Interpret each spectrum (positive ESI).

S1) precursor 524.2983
524.2919 11
522.3552 100
522.2364 2
518.2725 2
506.2853 4
504.3464 4
480.3152 2
475.2106 4
419.2569 4 C21H40O6P+ (C3H7NO3 lost)
352.2921 4
340.2916 4
339.2910 22 C21H39O3+ (C3H8NO6P lost)
265.2539 3
185.0769 6
184.0735 81 C5H15NO4P+
155.0119 3
125.0004 6 C2H6O4P+
106.0509 4 C3H8NO3+
104.1073 15 C5H14NO+
ID: The ion is C24H47NO9P+. Likely class: Glycerophospholipids. It comes off at 446 s.

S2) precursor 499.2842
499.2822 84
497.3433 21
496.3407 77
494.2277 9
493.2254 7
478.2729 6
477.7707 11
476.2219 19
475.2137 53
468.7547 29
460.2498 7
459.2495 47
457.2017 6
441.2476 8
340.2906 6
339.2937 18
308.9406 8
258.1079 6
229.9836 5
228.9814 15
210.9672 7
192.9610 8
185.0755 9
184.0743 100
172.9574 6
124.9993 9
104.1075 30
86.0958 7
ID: By mass alone: 104.1075 C5H14NO+, 86.0958 C5H12N+. Commonly read as 104.1075 (choline), though other structures fit. It comes off at 447 s.

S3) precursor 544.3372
544.3378 100
542.3311 7
541.8308 10
541.7721 2
541.3323 31
522.3597 3
505.3463 3
504.3490 4
487.2627 2
486.2691 12
485.2655 55 C23H43NaO7P+ (C3H9N lost)
485.1765 2
475.2190 5
459.2401 2
451.4931 2
395.4863 3
340.2934 2
340.2208 2
339.2931 11 C24H37N+•
339.2205 2
240.0963 2
228.9794 2
184.0739 10
164.9944 2
162.9475 2
146.9827 9 C2H5NaO4P+
104.1073 35 C5H14NO+
86.0974 3 C5H12N+
ID: Likely formula C26H52NO7P ([M+Na]+, ion C26H52NNaO7P+). Likely class: Glycerophospholipids. It comes off at 448 s.

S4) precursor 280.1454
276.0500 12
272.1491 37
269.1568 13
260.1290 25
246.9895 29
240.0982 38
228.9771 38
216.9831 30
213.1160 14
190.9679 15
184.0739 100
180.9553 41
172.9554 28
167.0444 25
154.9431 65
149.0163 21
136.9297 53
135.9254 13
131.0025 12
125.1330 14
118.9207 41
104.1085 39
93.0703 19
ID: By mass alone: 125.1330 C9H17+, 93.0703 C7H9+. It comes off at 448 s.

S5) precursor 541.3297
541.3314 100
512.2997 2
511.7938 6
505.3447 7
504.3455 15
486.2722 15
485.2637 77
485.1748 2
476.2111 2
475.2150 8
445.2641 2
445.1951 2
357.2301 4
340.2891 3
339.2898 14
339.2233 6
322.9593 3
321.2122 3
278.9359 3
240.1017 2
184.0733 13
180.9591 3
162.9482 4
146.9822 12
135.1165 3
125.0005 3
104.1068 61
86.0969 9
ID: By mass alone: 104.1068 C5H14NO+, 86.0969 C5H12N+. Commonly read as 104.1068 (choline), though other structures fit. It comes off at 449 s.

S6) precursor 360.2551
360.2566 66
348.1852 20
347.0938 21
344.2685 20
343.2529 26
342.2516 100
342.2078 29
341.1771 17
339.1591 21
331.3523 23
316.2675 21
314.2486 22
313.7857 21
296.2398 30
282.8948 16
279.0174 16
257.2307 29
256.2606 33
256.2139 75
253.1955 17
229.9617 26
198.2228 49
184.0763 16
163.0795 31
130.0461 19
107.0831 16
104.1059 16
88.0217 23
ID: Mass differences fit CH2O2 to 314.2486, CH2O2 + H2O to 296.2398. It comes off at 454 s.

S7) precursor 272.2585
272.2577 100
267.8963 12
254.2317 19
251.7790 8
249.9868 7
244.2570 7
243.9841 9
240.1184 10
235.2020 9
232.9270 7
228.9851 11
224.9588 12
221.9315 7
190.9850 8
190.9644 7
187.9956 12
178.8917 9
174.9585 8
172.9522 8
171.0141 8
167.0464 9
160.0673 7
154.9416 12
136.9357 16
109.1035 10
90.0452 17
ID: Tentative composition C16H34NO2+. It comes off at 462 s.

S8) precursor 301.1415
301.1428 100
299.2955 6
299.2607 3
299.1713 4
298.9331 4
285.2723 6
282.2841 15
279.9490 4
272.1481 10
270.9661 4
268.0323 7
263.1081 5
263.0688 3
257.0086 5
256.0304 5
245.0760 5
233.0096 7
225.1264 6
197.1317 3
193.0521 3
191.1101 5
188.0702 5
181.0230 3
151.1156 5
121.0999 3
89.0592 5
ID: The ion is C16H22NaO4+. This ion alone may not settle the call. It comes off at 465 s.

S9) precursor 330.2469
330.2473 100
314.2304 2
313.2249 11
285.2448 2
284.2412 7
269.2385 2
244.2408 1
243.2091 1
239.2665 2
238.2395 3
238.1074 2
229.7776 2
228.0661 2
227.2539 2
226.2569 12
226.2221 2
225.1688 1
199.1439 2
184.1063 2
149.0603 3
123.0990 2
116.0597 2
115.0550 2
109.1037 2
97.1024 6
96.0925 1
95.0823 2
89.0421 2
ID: Tentative composition C18H36NO2S+. This scan alone may not settle the call. It comes off at 468 s.

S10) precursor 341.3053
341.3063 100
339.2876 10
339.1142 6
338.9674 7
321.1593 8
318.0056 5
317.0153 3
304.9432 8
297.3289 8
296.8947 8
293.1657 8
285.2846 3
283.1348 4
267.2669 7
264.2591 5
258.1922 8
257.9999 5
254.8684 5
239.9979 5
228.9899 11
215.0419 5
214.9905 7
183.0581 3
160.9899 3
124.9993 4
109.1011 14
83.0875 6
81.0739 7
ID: Tentative composition C21H41O3+. It comes off at 475 s.

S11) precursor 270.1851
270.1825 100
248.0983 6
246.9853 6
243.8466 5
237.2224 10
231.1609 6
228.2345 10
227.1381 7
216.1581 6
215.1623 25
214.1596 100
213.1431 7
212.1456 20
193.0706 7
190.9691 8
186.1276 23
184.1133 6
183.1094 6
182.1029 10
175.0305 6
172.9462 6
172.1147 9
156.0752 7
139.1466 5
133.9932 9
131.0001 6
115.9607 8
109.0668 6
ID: Candidate ion formulas, none certain: C18H24NO+ (25% of fragment height). It comes off at 479 s.

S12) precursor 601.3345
601.3373 6 precursor
599.3880 3
598.3894 11
584.3268 6
583.3235 36 C27H52O11P+ (H2O lost)
583.2759 4
566.3194 3
565.3167 6 C27H50O10P+ (2 H2O lost)
536.1725 3
525.7573 3
524.5681 3
506.2928 4
434.4676 3
365.4278 4
343.3103 6
342.3121 21
341.3054 100 C21H41O3+
335.0798 6
330.6700 3
285.1947 3
284.2536 4
267.2664 3
264.9583 3
261.0379 7 C6H14O9P+
240.1038 4
184.0762 15
173.0197 4
155.0106 16 C3H8O5P+
ID: Probably LPI 18:0, C27H53O12P, as [M+H]+. This scan alone may not settle the call. It comes off at 480 s.

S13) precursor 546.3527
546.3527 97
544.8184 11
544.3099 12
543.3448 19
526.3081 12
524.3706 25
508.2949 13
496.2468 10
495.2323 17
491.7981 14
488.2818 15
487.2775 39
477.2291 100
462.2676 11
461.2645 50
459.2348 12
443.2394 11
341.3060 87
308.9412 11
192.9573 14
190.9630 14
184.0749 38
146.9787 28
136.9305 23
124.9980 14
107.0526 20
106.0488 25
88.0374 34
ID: The ion is C26H54NNaO7P+. This scan alone may not settle the call. It comes off at 481 s.

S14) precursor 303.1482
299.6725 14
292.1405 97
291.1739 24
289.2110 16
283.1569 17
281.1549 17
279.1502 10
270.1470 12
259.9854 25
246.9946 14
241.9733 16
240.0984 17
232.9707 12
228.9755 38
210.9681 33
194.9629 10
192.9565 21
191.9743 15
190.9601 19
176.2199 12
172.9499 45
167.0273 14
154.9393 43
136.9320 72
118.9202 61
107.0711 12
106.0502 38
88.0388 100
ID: By mass alone: 107.0711 C4H11O3+, 106.0502 C3H8NO3+, 88.0388 C3H6NO2+. It comes off at 482 s.

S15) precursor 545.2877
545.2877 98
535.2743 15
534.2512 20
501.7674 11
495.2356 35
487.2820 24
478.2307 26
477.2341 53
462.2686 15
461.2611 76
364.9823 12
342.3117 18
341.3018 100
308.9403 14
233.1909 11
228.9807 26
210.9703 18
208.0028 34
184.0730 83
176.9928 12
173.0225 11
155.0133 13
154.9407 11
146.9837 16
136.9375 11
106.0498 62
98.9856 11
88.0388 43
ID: By mass alone: 106.0498 C3H8NO3+, 88.0388 C3H6NO2+. It comes off at 482 s.

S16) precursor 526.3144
526.3148 22 precursor
524.3722 100
508.3027 9 C24H47NO8P+ (H2O lost)
506.3631 3
422.2796 2
421.2733 11 C21H42O6P+ (C3H7NO3 lost)
354.3001 4 C21H40NO3+ (C3H9O6P lost)
342.3093 11
341.3059 41 C21H41O3+ (C3H8NO6P lost)
260.0552 3
185.0759 2
184.0742 50 C5H15NO4P+
173.0215 3
155.0107 2
125.0004 4
106.0496 10 C3H8NO3+
104.1073 17 C5H14NO+
88.0393 6 C3H6NO2+
ID: The ion is C24H49NO9P+. It comes off at 488 s.

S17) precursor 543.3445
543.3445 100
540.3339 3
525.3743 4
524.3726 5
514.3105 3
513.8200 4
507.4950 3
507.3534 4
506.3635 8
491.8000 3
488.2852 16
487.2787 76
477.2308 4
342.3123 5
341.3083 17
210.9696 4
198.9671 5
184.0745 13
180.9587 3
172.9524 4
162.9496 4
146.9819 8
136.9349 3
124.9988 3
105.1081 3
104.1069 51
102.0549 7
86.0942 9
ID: By mass alone: 104.1069 C5H14NO+, 102.0549 C4H8NO2+. Commonly read as 104.1069 (choline), though other structures fit. It comes off at 490 s.

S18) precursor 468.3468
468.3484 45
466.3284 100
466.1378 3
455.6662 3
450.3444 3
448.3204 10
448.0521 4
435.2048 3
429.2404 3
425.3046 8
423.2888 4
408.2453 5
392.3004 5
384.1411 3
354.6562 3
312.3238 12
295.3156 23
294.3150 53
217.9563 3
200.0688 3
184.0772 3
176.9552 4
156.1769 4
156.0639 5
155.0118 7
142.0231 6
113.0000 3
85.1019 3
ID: Candidate ion formulas, none certain: C23H51NO6P+ (45% of fragment height). It comes off at 499 s.

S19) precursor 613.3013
613.2966 3 precursor
456.0851 2
328.1749 17
327.1695 100 C19H23N2O3+
300.1430 2
299.1402 12 C17H19N2O3+
299.1067 3
285.1629 2
254.1396 3
241.1353 6 C15H17N2O+
240.1290 5
239.1194 8 C15H15N2O+
212.0926 2
209.1176 2
ID: Tentative composition C35H41N4O6+. Likely class: Tetrapyrroles and derivatives. It comes off at 502 s.

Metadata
Source: Mus musculus
Instrument: Bruker impact HD (Q-TOF)
Study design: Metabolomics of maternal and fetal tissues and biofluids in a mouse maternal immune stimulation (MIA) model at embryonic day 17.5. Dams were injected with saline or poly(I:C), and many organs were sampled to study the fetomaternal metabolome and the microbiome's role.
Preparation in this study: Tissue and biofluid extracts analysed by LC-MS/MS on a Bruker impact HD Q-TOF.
Material: fetal intestine
Time: embryonic day 17.5
Treatment: poly(I:C) (maternal immune stimulation)
Study: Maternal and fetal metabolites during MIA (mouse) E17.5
Keywords: Microbiome, pregnancy, fetomaternal
MassIVE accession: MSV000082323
